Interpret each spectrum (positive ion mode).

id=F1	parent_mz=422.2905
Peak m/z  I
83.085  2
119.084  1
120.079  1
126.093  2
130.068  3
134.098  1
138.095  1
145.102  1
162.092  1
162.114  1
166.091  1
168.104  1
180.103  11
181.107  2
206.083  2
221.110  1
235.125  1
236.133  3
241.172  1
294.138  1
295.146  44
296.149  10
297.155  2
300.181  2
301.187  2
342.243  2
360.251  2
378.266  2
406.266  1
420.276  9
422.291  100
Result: Formula candidates: C24H40NO5+ 0.54. If C24H40NO5+: main product ions: 378.266 C22H36NO4+, 206.083 C11H12NO3+, 180.103 C10H14NO2+, 83.085 C6H11+. Elutes at 228 s.

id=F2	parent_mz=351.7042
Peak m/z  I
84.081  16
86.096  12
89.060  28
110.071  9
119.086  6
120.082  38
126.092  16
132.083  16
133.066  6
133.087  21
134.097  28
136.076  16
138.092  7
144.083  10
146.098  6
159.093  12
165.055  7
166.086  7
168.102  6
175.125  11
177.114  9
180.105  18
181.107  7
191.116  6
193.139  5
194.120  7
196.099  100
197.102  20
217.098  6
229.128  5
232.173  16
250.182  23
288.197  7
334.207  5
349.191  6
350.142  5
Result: Low-mass fragments fit 89.060 C4H9O2+, 86.096 C5H12N+, 84.081 C5H10N+. Commonly read as 89.060 (polyethylene glycol unit), 84.081 (lysine or pipecolate immonium), though other structures fit. Elutes at 193 s.

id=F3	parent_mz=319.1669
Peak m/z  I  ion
106.066  8  C7H8N+
107.050  8  C7H7O+
107.072  5  C4H11O3+
108.081  35  C7H10N+
120.082  7  C8H10N+
122.061  6  C7H8NO+
123.045  6  C7H7O2+
124.076  15  C7H10NO+
126.093  6  C7H12NO+
132.081  7  C9H10N+
134.061  25  C8H8NO+
135.067  8
136.078  11  C8H10NO+
138.092  17  C8H12NO+
148.077  100  C9H10NO+
149.084  12  C6H13O4+
162.093  8  C10H12NO+
164.072  8  C9H10NO2+
166.087  66  C9H12NO2+
167.091  11
168.103  11  C9H14NO2+
176.072  12  C10H10NO2+
180.102  42  C10H14NO2+
190.089  6  C11H12NO2+
194.083  48  C10H12NO3+
196.098  15  C10H14NO3+
216.105  10  C13H14NO2+
216.137  6
230.120  12  C14H16NO2+ (loss of C3H7NO2)
232.098  13  C13H14NO3+ (loss of C4H9NO)
244.135  7  C15H18NO2+ (loss of C2H5NO2)
245.168  7  C15H21N2O+ (loss of C2H2O3)
258.117  14
275.118  5
276.122  5  C15H18NO4+ (loss of C2H5N)
304.157  5
Result: Ion formula probably C17H23N2O4+. Elutes at 204 s.

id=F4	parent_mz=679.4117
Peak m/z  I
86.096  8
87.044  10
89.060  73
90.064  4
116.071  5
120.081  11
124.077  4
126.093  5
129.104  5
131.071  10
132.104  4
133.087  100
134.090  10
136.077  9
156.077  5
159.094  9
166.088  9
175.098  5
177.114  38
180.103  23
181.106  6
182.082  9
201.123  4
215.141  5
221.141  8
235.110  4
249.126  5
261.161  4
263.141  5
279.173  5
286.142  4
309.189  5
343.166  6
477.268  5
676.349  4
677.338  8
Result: Low-mass fragments fit 116.071 C5H10NO2+, 89.060 C4H9O2+, 87.044 C4H7O2+, 86.096 C5H12N+. Commonly read as 89.060 (polyethylene glycol unit), though other structures fit. Elutes at 194 s.

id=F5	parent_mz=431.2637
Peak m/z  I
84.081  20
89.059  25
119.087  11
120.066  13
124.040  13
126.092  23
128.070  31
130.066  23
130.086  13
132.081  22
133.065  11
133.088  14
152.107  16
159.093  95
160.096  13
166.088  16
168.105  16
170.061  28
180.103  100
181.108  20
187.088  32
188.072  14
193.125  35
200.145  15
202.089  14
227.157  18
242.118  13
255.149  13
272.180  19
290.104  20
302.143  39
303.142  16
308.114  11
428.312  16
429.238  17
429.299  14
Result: Low-mass fragments fit 89.059 C4H9O2+, 84.081 C5H10N+. Commonly read as 89.059 (polyethylene glycol unit), 84.081 (lysine or pipecolate immonium), though other structures fit. Elutes at 213 s.

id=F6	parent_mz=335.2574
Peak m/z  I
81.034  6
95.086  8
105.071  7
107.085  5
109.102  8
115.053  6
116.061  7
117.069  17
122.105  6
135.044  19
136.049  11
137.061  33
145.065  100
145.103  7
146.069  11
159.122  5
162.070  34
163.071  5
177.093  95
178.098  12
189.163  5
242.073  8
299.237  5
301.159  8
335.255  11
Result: Composition C19H36NaO3+; not identified further. This ion alone may not settle the call. Elutes at 343 s.

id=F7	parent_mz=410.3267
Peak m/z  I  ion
93.069  21  C7H9+
95.086  41  C7H11+
100.076  23
101.060  20  C5H9O2+
107.087  33  C8H11+
109.102  26  C8H13+
113.071  22
119.086  27  C9H11+
121.103  24  C9H13+
133.102  43  C10H13+
135.079  22
135.118  36  C10H15+
145.103  53  C11H13+
147.117  32  C11H15+
159.119  28  C12H15+
161.100  21
161.133  42  C12H17+
163.114  24  C11H15O+
168.105  40
171.119  33  C13H15+
173.135  22  C13H17+
180.103  24  C10H14NO2+
213.165  36  C16H21+
228.107  21
264.161  25
308.249  21
325.256  31  C23H33O+ (loss of CH11NO3)
326.258  31
348.200  29
353.252  24
354.254  62
372.266  31
390.269  80
394.292  34
396.316  22  C23H42NO4+ (loss of CH2)
408.282  100
Result: Ion formula probably C24H44NO4+. Elutes at 250 s.

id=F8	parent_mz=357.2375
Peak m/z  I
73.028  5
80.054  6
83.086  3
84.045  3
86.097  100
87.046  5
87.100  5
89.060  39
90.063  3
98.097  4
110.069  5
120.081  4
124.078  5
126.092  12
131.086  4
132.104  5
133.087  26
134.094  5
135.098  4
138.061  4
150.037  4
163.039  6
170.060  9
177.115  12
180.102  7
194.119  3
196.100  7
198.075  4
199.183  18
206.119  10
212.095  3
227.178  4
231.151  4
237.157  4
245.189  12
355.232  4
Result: Low-mass fragments fit 89.060 C4H9O2+, 87.046 C4H7O2+, 86.097 C5H12N+, 73.028 C3H5O2+. Commonly read as 89.060 (polyethylene glycol unit), 86.097 (leucine or isoleucine immonium), though other structures fit. Formula candidates: C18H33N2O5+ 0.11. Elutes at 193 s.

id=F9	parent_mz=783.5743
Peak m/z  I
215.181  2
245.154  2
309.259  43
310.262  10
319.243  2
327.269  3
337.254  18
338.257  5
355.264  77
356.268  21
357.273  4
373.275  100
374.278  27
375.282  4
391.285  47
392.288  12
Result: Ion formula probably C48H77O8+. What was isolated is the M+2 isotope of that ion. Elutes at 288 s.

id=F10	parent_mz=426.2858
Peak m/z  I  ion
93.069  7  C7H9+
100.076  7  C5H10NO+
105.071  9  C8H9+
121.100  8  C9H13+
131.089  10
135.080  8  C9H11O+
135.119  8  C10H15+
136.114  8  C9H14N+
145.103  7  C11H13+
147.119  8  C11H15+
159.117  11  C12H15+
161.132  11  C12H17+
171.118  8  C13H15+
180.105  7  C10H14NO2+
199.150  11  C15H19+
236.163  11
245.152  8
266.177  9  C15H24NO3+
271.207  8
273.221  15  C19H29O+
280.192  17  C16H26NO3+
290.213  7  C18H28NO2+
303.170  10
335.236  15
344.258  17
353.250  25
355.266  9
362.268  13
371.260  7
372.253  22  C23H34NO3+ (loss of 3 H2O)
390.264  65  C23H36NO4+ (loss of 2 H2O)
391.268  16
408.277  100  C23H38NO5+ (loss of H2O)
409.280  20
424.241  7
426.288  22  C23H40NO6+ precursor
Result: C23H40NO6+; most likely C23H39NO6 as [M+H]+. No structure assigned. Elutes at 255 s.

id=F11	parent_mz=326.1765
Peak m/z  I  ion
70.065  3
95.048  4
98.060  56  C5H8NO+
99.064  3
103.055  30  C8H7+
104.058  3
124.077  4  C7H10NO+
131.050  100  C9H7O+
132.053  11
135.045  3
136.077  3
137.085  3
150.092  38  C9H12NO+
151.096  2
161.061  24  C10H9O2+
164.109  5  C10H14NO+
165.117  45
166.120  4
326.178  11  C20H24NO3+ precursor
Result: Likely O=C(C=CC=CCCC=Cc1ccc2c(c1)OCO2)N1CCCC1 (C20H23NO3, [M+H]+). Class: Benzodioxoles. Elutes at 309 s.
Structure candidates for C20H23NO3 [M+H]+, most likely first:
- O=C(C=CC=CCCC=Cc1ccc2c(c1)OCO2)N1CCCC1, p=0.70
- none of these, p=0.30

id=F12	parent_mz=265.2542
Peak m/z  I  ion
67.054  26  C5H7+
69.070  33  C5H9+
79.054  46  C6H7+
81.070  84  C6H9+
83.048  7  C5H7O+
83.086  52  C6H11+
91.054  19  C7H7+
93.070  64  C7H9+
95.085  98  C7H11+
96.090  8
97.065  33  C6H9O+
97.102  42  C7H13+
105.043  7
107.086  84  C8H11+
109.102  63  C8H13+
110.106  6
111.081  38  C7H11O+
111.119  23  C8H15+
121.102  72  C9H13+
123.118  10  C9H15+
125.097  8  C8H13O+
135.118  100  C10H15+
136.121  12
139.115  7
147.117  7
149.134  36  C11H17+
150.135  13
153.128  9  C10H17O+
163.150  25  C12H19+
165.165  11  C12H21+
177.167  18
181.161  6  C12H21O+ (loss of C6H12)
191.181  19  C14H23+ (loss of C4H10O)
247.242  34  C18H31+ (loss of H2O)
248.246  8
265.256  41  C18H33O+ precursor
Result: Composition C18H33O+; not identified further. Class: Fatty Acyls. This scan alone may not settle the call. Elutes at 358 s.

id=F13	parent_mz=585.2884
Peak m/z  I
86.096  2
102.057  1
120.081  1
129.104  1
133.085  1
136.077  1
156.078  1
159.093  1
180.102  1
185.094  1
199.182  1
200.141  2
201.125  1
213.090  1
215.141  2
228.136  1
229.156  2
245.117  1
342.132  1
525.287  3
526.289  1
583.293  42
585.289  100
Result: Ion formula probably C24H50KO13+. This ion alone may not settle the call. Elutes at 183 s.

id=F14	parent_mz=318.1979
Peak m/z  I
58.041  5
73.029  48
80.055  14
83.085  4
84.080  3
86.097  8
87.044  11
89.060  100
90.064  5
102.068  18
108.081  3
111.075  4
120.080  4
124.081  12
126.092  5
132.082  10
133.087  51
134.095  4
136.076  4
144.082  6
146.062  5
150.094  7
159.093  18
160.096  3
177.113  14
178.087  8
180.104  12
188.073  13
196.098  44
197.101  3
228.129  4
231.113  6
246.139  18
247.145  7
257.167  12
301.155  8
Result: Low-mass fragments fit 89.060 C4H9O2+, 87.044 C4H7O2+, 86.097 C5H12N+, 73.029 C3H5O2+. Commonly read as 89.060 (polyethylene glycol unit), though other structures fit. Elutes at 188 s.

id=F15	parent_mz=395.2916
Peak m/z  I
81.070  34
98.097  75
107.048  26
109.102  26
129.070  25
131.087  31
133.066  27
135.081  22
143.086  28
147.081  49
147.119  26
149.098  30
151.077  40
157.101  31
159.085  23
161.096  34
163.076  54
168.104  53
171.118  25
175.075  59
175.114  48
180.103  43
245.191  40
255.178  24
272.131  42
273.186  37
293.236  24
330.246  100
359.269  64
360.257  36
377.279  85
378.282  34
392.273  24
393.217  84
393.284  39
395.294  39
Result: Precursor loses H2O to 377.279, H2O + NH3 to 360.257, 2 H2O to 359.269. Low-mass fragments fit 98.097 C6H12N+. Elutes at 246 s.

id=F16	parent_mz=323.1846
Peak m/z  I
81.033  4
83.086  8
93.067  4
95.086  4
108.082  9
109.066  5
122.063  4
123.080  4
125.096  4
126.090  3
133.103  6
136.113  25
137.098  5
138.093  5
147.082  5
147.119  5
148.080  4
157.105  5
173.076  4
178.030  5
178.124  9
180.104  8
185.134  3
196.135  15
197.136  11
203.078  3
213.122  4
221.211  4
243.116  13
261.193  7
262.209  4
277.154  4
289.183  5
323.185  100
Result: Ion formula probably C18H27O5+. This spectrum alone may not be enough to confirm it. Elutes at 252 s.

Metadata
Organism or sample type: Homo sapiens
MS platform: maXis
Method: positive polarity, maXis Q-TOF
Material: homogenized human fecal material
Data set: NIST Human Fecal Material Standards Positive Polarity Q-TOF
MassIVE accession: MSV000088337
